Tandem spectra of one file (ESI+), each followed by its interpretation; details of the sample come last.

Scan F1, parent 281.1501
DOMINANT, > 50 %: 147.0918 [C9H11N2+], 281.1492 [precursor] | INTERMEDIATE, 10–50 %: 84.0808 [C5H10N+], 86.0965 [C5H12N+], 120.0808 [C8H10N+] | MINOR, ≤ 10 %: 50.9608, 55.0545, 57.0337 [C3H5O+], 57.0700, 69.0699 [C5H9+], 70.0286, 70.0650 [C4H8N+], 70.8786, 70.9036, 71.0488 [C4H7O+], 72.0808 [C4H10N+], 81.0699 [C6H9+], 83.0854, 96.0445 [C5H6NO+], 137.0595 [C8H9O2+], 148.1118 [C10H14N+], 166.0862 [C9H12NO2+], 203.0532, 220.0596, 220.8316, 221.0631, 235.1074 [C12H15N2O3+ (loss of C2H6O)], 253.1543 [C13H21N2O3+ (loss of CO)]
ID: Best ion formula, uncertain: C14H21N2O4+. Observed at 3.2 min.
Ranked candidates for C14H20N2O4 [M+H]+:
- 0.13 Cc1cc2ncn(CC(O)C(O)C(O)CO)c2cc1C (in silico)
- 0.87 none of these

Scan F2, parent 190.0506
DOMINANT, > 50 %: 162.0550 [C9H8NO2+ (loss of CO)], 190.0499 [precursor] | INTERMEDIATE, 10–50 %: 116.0495 [C8H6N+ (loss of C2H2O3)] | MINOR, ≤ 10 %: 128.0497, 134.0600 [C8H8NO+ (loss of C2O2)], 144.0445 [C9H6NO+ (loss of CH2O2)], 148.0393
ID: Tentatively Kynurenic acid, O=C(O)c1cc(=O)c2ccccc2[nH]1 (C10H7NO3, [M+H]+). Likely class: Quinolines and derivatives. Observed at 3.2 min.
Ranked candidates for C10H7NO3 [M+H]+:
- 0.68 Kynurenic acid, O=C(O)c1cc(=O)c2ccccc2[nH]1
- 0.05 8-hydroxy-2-quinolinecarboxylic acid, O=C(O)c1ccc2cccc(O)c2n1
- 0.27 none of these

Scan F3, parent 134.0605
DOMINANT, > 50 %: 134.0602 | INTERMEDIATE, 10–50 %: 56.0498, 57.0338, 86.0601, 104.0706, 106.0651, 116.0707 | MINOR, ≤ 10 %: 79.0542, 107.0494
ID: Likely formula C8H7NO ([M+H]+, ion C8H8NO+). Observed at 3.3 min.

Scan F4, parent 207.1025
DOMINANT, > 50 %: 162.0550 | INTERMEDIATE, 10–50 %: 58.0653, 91.0544 [C7H7+], 105.0701 [C8H9+], 119.0856 [C9H11+ (loss of C3H4O3)], 143.0862 [C11H11+ (loss of CH2O2 + H2O)], 147.0807 [C10H11O+ (loss of C2H4O2)], 207.1017 [precursor] | MINOR, ≤ 10 %: 67.0543 [C5H7+], 79.0542, 81.0700, 107.0489, 117.0699 [C9H9+ (loss of C3H6O3)], 128.0623, 129.0246, 129.0700 [C10H9+ (loss of C2H6O3)], 133.1014 [C10H13+ (loss of C2H2O3)], 134.0605, 144.0447, 145.0478, 145.0655, 157.9411, 161.0962 [C11H13O+ (loss of CH2O2)], 162.0917, 165.0915 [C10H13O2+ (loss of C2H2O)], 179.0816, 189.0912 [C12H13O2+ (loss of H2O)], 190.0506
ID: Best ion formula, uncertain: C12H15O3+. Observed at 3.3 min.
Ranked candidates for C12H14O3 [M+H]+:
- 0.15 CC(=O)C=CC=CC=CC1CCC(=O)O1 (in silico)
- 0.09 1,3a,4,6,7,8a,9,9a-octahydroazuleno[6,7-b]furan-2,8-dione, O=C1CC2CC3C(=O)CCC3=CCC2O1
- 0.76 none of these

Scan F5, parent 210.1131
DOMINANT, > 50 %: 96.0444 [C5H6NO+], 210.1125 [precursor] | INTERMEDIATE, 10–50 %: 69.0700 [C5H9+], 162.0552 [C9H8NO2+ (loss of C2H8O)], 164.0605 | MINOR, ≤ 10 %: 73.0648 [C4H9O+], 116.0488, 163.0589, 182.0441, 192.0552
ID: Best ion formula, uncertain: C11H16NO3+. Observed at 3.3 min.
Ranked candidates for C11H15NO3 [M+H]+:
- 0.14 2-(3-hydroxypyridin-1-ium-1-yl)-4-methylpentanoate, CC(C)CC(C(=O)[O-])[n+]1cccc(O)c1
- 0.86 none of these

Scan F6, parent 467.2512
DOMINANT, > 50 %: 467.2502 [precursor] | INTERMEDIATE, 10–50 %: 84.0808 [C5H10N+], 191.1180 [C11H15N2O+], 362.2074 [C19H28N3O4+] | MINOR, ≤ 10 %: 51.9139, 51.9166, 56.0497 [C3H6N+], 60.0446 [C2H6NO+], 67.0543 [C5H7+], 69.0699 [C5H9+], 70.0652 [C4H8N+], 72.0444 [C3H6NO+], 85.0648 [C5H9O+], 86.0965 [C5H12N+], 110.0966 [C7H12N+], 124.0632, 125.0711 [C6H9N2O+], 128.1072 [C7H14NO+], 130.0864 [C6H12NO2+], 137.0710 [C7H9N2O+], 163.0865 [C9H11N2O+], 193.1336 [C11H17N2O+], 210.1591, 252.1710 [C13H22N3O2+], 275.1755 [C16H23N2O2+], 296.1608 [C14H22N3O4+], 316.2020 [C18H26N3O2+], 318.2175 [C18H28N3O2+], 320.1964 [C17H26N3O3+], 320.2331 [C18H30N3O2+], 336.2288 [C18H30N3O3+], 379.2710 [C20H35N4O3+ (loss of C2O4)], 380.2169 [C19H30N3O5+ (loss of C3H5NO2)], 381.2493 [C19H33N4O4+ (loss of C3H2O3)], 423.2603 [C21H35N4O5+ (loss of CO2)], 425.2387 [C20H33N4O6+ (loss of C2H2O)]
ID: Best ion formula, uncertain: C22H35N4O7+. Likely class: Carboxylic acids and derivatives. Observed at 3.3 min.
Ranked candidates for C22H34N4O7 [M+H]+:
- 0.11 CC(=O)NC(CCCCN=c1ccn(CCCCC(NC(C)=O)C(=O)O)c(C)c1O)C(=O)O
- 0.89 none of these

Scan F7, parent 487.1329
DOMINANT, > 50 %: 160.0428 [C6H10NO2S+] | INTERMEDIATE, 10–50 %: 70.0651 [C4H8N+], 84.0808 [C5H10N+], 107.0492 [C7H7O+], 114.0373 [C5H8NS+], 122.0270 [C3H8NO2S+], 134.0601 [C8H8NO+], 162.0552 [C9H8NO2+], 293.0588, 294.0421, 311.0696 [C13H15N2O5S+], 349.0855 | MINOR, ≤ 10 %: 72.0808 [C4H10N+], 84.0442, 86.0965 [C5H12N+], 87.0264 [C4H7S+], 116.0705 [C5H10NO2+], 122.0602 [C7H8NO+], 132.0117 [C4H6NO2S+], 133.0286, 136.0764, 146.0598, 160.0061, 171.0228, 173.0713, 177.0329, 189.0679, 190.0497 [C10H8NO3+], 191.0817, 217.0605, 236.0374, 243.0432, 283.0741 [C12H15N2O4S+], 321.0549, 332.0572, 470.1036
ID: Likely formula C19H23N3O7S2 ([M+NH4]+, ion C19H27N4O7S2+). Observed at 3.3 min.

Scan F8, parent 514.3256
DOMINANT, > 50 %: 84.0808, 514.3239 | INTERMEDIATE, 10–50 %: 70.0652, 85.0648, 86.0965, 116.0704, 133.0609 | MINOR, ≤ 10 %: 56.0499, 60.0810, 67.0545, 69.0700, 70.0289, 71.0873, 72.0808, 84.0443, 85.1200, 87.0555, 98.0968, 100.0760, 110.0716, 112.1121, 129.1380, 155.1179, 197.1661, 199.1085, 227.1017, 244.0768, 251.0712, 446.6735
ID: Low-mass fragments fit 155.1179 C8H15N2O+, 116.0704 C5H10NO2+, 112.1121 C7H14N+, 110.0716 C5H8N3+, 100.0760 C5H10NO+, 98.0968 C6H12N+, 87.0555 C3H7N2O+, 86.0965 C5H12N+, 85.0648 C5H9O+, 84.0808 C5H10N+, 84.0443 C4H6NO+, 72.0808 C4H10N+, 70.0652 C4H8N+, 70.0289 C3H4NO+, 69.0700 C5H9+, 67.0545 C5H7+, 56.0499 C3H6N+. Often a marker: 86.0965 (leucine or isoleucine immonium), 84.0808 (lysine or pipecolate immonium), 70.0652 (proline immonium); isomers are possible. Observed at 3.3 min.

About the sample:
Sample origin: Mus musculus
Instrument: Q Exactive
Study design: Fecal metabolomes of mice made hyperglycemic with streptozotocin or given a sham vehicle, then treated with antibiotic. The study asks how hyperglycemia affects gut metabolome resilience to antibiotic treatment.
This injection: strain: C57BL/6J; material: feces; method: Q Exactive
Project: Hyperglycemic Gut Antibiotic Resilience
